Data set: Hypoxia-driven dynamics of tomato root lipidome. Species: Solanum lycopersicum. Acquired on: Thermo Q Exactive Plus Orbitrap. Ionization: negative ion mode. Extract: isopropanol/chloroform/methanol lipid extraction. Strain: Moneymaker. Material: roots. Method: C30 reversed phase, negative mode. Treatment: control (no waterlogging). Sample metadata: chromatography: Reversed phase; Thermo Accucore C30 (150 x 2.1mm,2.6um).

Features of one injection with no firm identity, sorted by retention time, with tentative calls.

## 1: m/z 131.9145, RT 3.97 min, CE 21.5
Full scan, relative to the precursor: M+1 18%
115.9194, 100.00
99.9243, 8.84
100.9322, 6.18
Reads as inorganic or metal-containing ion. This scan alone may not settle the call.

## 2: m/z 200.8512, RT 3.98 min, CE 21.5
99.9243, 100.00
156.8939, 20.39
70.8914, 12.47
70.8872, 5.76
Reads as inorganic or metal-containing ion. This scan alone may not settle the call. The spectrum may be mixed.

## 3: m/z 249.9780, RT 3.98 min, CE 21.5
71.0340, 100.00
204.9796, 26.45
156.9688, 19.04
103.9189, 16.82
Reads as inorganic or metal-containing ion. This scan alone may not settle the call. The spectrum may be mixed.

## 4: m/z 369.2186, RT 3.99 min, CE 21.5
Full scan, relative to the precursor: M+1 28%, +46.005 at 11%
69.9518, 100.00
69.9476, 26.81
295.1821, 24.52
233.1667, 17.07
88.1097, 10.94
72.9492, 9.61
Tentative composition C22H29N2O3-. This scan alone may not settle the call. Much of the strong signal is not assigned to this ion.

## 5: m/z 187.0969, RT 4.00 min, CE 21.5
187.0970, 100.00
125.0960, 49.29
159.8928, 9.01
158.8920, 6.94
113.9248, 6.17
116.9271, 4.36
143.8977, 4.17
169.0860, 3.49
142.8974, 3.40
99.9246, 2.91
Reads as inorganic or metal-containing ion. This scan alone may not settle the call.

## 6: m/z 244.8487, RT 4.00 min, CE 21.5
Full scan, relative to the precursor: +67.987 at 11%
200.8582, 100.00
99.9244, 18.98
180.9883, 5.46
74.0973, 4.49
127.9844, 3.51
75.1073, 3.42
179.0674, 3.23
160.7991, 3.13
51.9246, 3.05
Reads as inorganic or metal-containing ion. This scan alone may not settle the call.

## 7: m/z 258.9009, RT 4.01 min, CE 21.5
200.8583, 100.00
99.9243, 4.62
Reads as inorganic or metal-containing ion. This scan alone may not settle the call.

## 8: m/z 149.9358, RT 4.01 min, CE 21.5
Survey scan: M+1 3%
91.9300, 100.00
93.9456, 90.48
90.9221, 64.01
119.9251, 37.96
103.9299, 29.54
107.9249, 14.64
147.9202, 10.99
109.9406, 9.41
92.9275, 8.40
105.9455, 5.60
Reads as inorganic or metal-containing ion.
